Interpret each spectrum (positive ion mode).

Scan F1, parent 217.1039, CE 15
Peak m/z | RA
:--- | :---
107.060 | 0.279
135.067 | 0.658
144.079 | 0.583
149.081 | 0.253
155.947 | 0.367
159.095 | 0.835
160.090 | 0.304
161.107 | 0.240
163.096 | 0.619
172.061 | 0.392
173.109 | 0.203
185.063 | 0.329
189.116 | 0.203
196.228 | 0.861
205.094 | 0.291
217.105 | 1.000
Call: Fragments with one fitting formula: 107.060 C6H7N2+. No confident formula. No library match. Eluted at 638 s.

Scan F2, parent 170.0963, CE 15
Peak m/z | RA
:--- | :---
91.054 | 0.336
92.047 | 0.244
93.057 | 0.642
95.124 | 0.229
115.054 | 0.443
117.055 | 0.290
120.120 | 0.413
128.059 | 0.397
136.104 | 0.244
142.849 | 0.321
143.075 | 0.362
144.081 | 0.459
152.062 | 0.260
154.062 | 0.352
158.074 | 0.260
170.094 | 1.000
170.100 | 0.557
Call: Ion formula probably C12H12N+. Eluted at 640 s.

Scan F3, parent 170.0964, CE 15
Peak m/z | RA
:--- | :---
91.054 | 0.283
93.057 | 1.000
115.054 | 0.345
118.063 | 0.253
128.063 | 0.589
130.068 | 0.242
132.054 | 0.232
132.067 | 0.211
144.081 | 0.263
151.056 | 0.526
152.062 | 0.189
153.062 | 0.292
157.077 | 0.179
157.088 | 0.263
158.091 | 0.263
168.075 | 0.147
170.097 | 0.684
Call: Ion formula probably C12H12N+. Eluted at 605 s.

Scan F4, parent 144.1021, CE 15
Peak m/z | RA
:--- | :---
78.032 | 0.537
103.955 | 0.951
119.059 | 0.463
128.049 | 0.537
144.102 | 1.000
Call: Ion formula probably C7H14NO2+. Much of the strong signal is not assigned to this ion. Eluted at 612 s.

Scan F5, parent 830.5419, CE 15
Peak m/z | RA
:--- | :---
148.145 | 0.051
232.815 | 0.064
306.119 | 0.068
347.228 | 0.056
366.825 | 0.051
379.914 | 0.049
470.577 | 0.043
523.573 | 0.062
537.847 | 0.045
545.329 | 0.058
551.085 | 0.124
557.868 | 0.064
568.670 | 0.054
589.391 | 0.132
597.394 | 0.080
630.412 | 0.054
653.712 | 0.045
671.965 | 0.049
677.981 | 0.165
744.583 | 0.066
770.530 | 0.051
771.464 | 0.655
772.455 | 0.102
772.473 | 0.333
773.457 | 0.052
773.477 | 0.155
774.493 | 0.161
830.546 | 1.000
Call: Composition C46H82KNO7P+; not identified further. Another ion of the same compound would help confirm this. Eluted at 697 s.

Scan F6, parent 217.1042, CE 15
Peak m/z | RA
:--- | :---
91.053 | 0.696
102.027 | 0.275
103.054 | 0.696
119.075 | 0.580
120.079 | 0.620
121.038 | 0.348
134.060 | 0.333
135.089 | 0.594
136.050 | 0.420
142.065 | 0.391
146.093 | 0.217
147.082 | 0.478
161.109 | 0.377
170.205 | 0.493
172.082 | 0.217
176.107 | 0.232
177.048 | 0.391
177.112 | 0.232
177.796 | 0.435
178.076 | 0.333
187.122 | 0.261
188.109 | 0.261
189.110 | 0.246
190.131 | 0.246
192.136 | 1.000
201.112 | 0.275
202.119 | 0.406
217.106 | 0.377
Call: Mass differences fit CO to 189.110, CH3NO to 172.082. Fragments with one fitting formula: 103.054 C8H7+. No confident formula. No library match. Eluted at 677 s.

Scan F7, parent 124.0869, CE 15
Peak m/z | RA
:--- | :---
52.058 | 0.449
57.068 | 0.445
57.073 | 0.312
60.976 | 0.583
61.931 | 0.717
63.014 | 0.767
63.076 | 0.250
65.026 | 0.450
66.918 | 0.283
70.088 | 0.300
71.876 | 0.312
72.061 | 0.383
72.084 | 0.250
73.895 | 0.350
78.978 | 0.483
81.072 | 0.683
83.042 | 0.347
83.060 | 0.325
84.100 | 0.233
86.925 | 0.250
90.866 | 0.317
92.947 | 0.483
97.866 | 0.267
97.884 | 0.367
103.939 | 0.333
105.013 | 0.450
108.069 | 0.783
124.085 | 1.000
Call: Ion formula probably C6H10N3+. A better scan would help confirm this. Much of the strong signal is not assigned to this ion. Eluted at 611 s.

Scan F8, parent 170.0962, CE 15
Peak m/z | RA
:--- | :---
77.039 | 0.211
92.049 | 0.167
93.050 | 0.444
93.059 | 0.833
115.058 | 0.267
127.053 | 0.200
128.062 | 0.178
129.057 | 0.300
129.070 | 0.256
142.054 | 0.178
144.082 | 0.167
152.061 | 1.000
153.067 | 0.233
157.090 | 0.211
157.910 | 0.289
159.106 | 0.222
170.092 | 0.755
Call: Mass differences fit C6H6 to 92.049. Fragments with one fitting formula: 129.070 C10H9+, 92.049 C6H6N+, 77.039 C6H5+. No confident formula. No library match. Eluted at 664 s.

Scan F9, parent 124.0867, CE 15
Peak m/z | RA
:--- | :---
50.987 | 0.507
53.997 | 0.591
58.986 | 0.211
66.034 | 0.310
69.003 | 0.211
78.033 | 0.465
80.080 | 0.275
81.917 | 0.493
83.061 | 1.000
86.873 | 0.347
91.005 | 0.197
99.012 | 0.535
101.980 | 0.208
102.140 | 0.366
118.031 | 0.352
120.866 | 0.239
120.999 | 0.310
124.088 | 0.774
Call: Fragments with one fitting formula: 83.061 C4H7N2+, 66.034 C4H4N+. No confident formula. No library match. Eluted at 655 s.

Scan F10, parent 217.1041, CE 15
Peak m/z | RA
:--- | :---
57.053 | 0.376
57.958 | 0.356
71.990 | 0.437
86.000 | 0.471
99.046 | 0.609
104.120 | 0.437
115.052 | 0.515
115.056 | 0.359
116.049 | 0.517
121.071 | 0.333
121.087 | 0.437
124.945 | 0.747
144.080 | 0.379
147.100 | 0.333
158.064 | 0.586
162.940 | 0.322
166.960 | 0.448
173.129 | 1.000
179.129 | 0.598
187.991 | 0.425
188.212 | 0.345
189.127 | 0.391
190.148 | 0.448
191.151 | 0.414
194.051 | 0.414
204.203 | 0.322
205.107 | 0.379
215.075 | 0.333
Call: No confident formula. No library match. Eluted at 668 s.

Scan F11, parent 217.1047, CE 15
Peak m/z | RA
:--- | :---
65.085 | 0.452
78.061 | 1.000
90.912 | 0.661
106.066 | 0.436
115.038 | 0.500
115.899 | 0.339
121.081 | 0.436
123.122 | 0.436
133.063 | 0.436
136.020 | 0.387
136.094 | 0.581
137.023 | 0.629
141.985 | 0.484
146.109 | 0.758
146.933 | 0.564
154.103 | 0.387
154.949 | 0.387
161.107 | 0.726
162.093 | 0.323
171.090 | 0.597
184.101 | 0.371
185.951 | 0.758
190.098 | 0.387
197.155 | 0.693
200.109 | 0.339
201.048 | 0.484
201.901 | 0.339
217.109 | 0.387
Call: Fragments with one fitting formula: 115.038 C5H7O3+, 106.066 C7H8N+. No confident formula. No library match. Eluted at 651 s.

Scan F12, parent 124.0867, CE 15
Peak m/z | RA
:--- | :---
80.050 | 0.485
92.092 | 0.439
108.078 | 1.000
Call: Composition C6H10N3+; not identified further. A better scan would help confirm this. Much of the strong signal is not assigned to this ion. Eluted at 689 s.

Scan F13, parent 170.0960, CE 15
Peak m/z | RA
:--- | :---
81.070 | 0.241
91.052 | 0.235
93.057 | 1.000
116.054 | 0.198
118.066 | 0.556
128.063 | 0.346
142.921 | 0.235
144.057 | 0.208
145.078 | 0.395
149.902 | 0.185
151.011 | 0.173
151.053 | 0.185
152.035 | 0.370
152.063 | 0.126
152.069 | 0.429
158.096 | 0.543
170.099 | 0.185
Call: Composition C12H12N+; not identified further. Eluted at 672 s.

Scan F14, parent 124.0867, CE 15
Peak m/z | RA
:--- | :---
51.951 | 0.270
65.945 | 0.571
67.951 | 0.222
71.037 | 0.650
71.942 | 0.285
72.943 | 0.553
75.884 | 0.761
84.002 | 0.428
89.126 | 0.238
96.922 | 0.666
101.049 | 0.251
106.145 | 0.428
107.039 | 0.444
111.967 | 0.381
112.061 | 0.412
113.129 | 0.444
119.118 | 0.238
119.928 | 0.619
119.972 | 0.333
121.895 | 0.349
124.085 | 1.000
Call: Composition C6H10N3+; not identified further. A better scan would help confirm this. Much of the strong signal is not assigned to this ion. Eluted at 696 s.

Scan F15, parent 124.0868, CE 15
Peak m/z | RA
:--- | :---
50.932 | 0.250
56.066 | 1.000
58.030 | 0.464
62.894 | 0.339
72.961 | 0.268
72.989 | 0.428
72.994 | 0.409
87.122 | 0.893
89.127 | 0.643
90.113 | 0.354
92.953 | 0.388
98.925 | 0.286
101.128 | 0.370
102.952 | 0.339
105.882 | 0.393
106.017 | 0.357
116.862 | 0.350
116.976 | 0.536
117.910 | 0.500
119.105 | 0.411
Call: Composition C6H10N3+; not identified further. A better scan would help confirm this. Much of the strong signal is not assigned to this ion. Eluted at 640 s.

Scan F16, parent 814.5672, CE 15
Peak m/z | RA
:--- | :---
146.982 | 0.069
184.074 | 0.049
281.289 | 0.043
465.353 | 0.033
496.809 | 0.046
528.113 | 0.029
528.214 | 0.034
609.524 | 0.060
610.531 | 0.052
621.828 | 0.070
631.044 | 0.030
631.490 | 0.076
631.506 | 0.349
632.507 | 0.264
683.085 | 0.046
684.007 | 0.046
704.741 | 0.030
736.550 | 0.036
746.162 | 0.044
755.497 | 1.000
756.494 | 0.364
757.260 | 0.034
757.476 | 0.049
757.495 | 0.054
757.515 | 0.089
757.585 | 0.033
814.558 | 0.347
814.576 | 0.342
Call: Probably PC O-38:6, C46H82NO7P, as [M+Na]+. (p = 0.74). Eluted at 690 s.
Peaks: 146.982: C2H5NaO4P+ | 755.497: C43H73NaO7P+ (loss of C3H9N) | 756.494: C42H72NNaO7P+ (loss of C4H10) | 757.515: C43H75NaO7P+ (loss of C3H7N) | 814.576: C46H82NNaO7P+ (precursor)

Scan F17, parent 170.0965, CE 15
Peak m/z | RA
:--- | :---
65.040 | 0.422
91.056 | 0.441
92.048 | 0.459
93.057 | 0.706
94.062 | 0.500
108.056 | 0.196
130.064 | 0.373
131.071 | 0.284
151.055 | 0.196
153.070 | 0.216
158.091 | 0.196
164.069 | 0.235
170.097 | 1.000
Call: Composition C12H12N+; not identified further. Eluted at 657 s.

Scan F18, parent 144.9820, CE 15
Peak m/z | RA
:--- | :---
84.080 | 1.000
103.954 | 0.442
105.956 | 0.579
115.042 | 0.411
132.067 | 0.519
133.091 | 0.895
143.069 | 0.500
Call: Ion formula probably C5H2N2NaS+. A better scan would help confirm this. Much of the strong signal is not assigned to this ion. Eluted at 652 s.

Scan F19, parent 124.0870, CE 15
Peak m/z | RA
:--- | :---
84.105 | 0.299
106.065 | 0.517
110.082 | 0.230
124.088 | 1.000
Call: Composition C6H10N3+; not identified further. A better scan would help confirm this. Eluted at 634 s.

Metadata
Mass spectrometer: Waters SYNAPT G2-S
